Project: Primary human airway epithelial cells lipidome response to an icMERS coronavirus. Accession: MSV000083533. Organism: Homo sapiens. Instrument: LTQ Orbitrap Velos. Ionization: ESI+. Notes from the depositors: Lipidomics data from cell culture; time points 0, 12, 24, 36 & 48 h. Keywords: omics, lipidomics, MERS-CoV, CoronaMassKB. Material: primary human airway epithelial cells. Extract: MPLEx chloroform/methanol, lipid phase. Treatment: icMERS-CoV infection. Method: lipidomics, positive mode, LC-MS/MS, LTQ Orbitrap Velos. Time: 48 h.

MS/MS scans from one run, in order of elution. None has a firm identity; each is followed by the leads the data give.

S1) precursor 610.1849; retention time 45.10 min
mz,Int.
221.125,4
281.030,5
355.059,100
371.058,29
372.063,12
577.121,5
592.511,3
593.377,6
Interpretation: Reads as siloxane background ion. A better scan would help confirm this. (p = 0.93)

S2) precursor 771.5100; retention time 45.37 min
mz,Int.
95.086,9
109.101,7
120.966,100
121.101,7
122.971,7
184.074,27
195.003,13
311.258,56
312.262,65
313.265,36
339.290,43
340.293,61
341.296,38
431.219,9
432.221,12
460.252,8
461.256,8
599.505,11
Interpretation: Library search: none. No confident formula. Small ions: 121.101 C9H13+, 109.101 C8H13+, 95.086 C7H11+.

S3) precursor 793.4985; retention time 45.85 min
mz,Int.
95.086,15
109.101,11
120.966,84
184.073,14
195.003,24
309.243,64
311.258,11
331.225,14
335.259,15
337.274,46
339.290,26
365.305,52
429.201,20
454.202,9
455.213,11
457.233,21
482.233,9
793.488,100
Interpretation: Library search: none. No confident formula. Small ions: 109.101 C8H13+, 95.086 C7H11+.

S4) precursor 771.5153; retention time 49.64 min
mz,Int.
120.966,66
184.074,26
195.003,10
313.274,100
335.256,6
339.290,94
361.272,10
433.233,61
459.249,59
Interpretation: Tentative composition C40H77NaO10P+.
Fragment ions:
459.249 = C21H41NaO7P+
433.233 = C19H39NaO7P+
361.272 = C21H38NaO3+
339.290 = C21H39O3+
335.256 = C19H36NaO3+
313.274 = C19H37O3+
195.003 = C3H9NaO6P+
184.074 = C9H12O4+•

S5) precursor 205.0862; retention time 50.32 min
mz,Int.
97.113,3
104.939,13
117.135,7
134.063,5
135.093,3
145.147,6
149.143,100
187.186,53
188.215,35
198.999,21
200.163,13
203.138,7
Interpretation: Tentative composition C12H13O3+. A better scan would help confirm this. Much of the strong signal is not assigned to this ion.

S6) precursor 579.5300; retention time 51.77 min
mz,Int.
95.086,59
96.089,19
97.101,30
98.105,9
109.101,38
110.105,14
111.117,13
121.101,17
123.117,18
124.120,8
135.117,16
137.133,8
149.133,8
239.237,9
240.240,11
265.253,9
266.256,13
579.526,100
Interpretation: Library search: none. No confident formula. Small ions: 149.133 C11H17+, 137.133 C10H17+, 135.117 C10H15+, 123.117 C9H15+, 121.101 C9H13+, 111.117 C8H15+, 109.101 C8H13+, 97.101 C7H13+, 95.086 C7H11+.

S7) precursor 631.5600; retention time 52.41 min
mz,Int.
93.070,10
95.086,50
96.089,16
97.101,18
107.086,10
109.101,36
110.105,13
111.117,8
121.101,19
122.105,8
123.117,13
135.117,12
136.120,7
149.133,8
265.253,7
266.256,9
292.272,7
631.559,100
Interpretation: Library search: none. No confident formula. Small ions: 149.133 C11H17+, 135.117 C10H15+, 123.117 C9H15+, 121.101 C9H13+, 111.117 C8H15+, 109.101 C8H13+, 107.086 C8H11+, 97.101 C7H13+, 95.086 C7H11+, 93.070 C7H9+.

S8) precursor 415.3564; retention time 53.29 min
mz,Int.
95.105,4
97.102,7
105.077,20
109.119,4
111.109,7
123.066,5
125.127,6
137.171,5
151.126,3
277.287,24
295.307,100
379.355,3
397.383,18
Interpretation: Tentative composition C28H47O2+. A better scan would help confirm this. Much of the strong signal is not assigned to this ion.

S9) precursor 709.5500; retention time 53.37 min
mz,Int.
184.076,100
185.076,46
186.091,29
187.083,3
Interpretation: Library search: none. Formula candidates: C37H78N2O8P+ (score 0.29, explains 91%).

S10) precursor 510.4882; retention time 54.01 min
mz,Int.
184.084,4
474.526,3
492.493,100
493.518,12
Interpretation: Tentative composition C32H64NO3+. This ion alone may not settle the call.

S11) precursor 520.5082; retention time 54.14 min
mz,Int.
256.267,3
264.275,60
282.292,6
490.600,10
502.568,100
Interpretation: Ion formula C34H66NO2+; adduct and structure open. A better scan would help confirm this. Much of the strong signal is not assigned to this ion.

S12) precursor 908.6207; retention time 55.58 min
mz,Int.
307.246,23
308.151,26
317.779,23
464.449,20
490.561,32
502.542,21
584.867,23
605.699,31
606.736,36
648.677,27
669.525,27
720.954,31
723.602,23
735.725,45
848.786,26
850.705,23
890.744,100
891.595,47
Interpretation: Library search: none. No confident formula. Losses from the precursor: NH3 to 891.595.

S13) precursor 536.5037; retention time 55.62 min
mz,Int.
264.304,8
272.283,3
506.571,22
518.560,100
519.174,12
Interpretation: Ion formula C34H66NO3+; adduct and structure open. A better scan would help confirm this. Much of the strong signal is not assigned to this ion.

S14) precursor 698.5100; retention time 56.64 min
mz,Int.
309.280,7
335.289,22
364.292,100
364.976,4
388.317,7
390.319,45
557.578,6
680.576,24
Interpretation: Ion formula C39H73NO7P+; adduct and structure open. A better scan would help confirm this.

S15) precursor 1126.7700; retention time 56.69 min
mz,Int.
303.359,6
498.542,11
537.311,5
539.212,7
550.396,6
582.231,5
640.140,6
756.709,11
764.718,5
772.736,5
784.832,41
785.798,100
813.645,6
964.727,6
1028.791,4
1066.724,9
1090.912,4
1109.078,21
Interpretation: Tentative composition C52H100N15O12+. (p = 0.57)

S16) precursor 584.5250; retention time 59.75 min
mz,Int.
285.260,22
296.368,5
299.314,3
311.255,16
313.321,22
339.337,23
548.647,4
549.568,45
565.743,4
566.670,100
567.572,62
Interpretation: Tentative composition C35H70NO5+. Much of the strong signal is not assigned to this ion.

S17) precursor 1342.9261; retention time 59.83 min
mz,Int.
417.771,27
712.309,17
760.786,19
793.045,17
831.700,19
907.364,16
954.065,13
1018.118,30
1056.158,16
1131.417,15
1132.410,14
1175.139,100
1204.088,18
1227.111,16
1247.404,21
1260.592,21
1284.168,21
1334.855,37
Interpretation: Tentative composition C84H130NO8P2+. This ion alone may not settle the call. Much of the strong signal is not assigned to this ion.

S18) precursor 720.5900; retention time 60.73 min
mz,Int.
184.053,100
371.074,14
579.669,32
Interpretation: Likely the lipid PC O-32:0 (C40H82NO7P, [M+H]+). (p = 0.82)

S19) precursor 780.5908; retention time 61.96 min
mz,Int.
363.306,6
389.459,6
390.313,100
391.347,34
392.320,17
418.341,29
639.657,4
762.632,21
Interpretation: Tentative composition C45H83NO7P+. Class: Glycerophospholipids. (p = 0.77).
Fragment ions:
391.347 = C25H45NO2+•
390.313 = C21H45NO3P+
363.306 = C27H39+

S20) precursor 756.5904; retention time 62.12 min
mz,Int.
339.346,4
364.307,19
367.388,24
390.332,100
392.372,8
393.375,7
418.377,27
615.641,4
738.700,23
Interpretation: Ion formula C43H83NO7P+; adduct and structure open. A better scan would help confirm this.

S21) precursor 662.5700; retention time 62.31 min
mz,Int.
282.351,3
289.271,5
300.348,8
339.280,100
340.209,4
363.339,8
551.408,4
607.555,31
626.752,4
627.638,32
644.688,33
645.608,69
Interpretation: Tentative composition C41H76NO5+. A better scan would help confirm this.

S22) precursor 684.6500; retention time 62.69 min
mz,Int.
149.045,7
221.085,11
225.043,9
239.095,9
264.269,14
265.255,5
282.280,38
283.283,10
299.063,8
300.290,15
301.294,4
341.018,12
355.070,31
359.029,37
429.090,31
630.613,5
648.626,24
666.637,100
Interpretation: Tentative composition C42H86NO5+.

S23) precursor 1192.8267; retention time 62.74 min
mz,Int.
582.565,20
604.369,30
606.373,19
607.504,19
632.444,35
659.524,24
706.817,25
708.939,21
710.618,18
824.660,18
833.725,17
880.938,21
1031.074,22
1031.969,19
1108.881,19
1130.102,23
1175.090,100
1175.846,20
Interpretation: Tentative composition C60H110N11O13+.

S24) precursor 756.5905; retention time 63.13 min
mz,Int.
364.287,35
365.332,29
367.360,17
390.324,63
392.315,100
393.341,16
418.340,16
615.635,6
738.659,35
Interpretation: Likely the lipid PE O-38:3 (C43H82NO7P, [M+H]+). A better scan would help confirm this. (p = 0.71).
Fragment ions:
393.341 = C28H43N+•
392.315 = C24H42NO3+
364.287 = C22H38NO3+

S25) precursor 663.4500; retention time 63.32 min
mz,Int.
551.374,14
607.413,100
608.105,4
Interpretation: Ion formula C42H64O4P+; adduct and structure open. A better scan would help confirm this. Much of the strong signal is not assigned to this ion.
